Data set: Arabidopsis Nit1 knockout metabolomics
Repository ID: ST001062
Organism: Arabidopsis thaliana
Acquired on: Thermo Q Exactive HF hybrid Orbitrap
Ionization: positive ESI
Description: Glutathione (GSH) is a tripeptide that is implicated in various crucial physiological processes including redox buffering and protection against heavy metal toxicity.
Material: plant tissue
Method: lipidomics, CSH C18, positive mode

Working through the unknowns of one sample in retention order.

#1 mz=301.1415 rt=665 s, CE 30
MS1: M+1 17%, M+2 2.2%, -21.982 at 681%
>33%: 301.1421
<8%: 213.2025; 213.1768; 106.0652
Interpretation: Best ion formula, uncertain: C16H22NaO4+. A better scan would help confirm this.

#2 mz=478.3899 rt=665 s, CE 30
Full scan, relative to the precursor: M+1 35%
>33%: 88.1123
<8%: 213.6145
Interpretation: Ion formula C29H52NO4+; adduct and structure open. Class: Steroids and steroid derivatives. A better scan would help confirm this.
Fragment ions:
88.1123 C5H14N+

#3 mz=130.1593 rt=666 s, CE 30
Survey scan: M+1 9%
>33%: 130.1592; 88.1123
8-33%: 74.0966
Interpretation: Ion formula C8H20N+; adduct and structure open.
Fragment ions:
130.1592 precursor
88.1123 C5H14N+ (C3H6 lost)
74.0966 C4H12N+ (C4H8 lost)
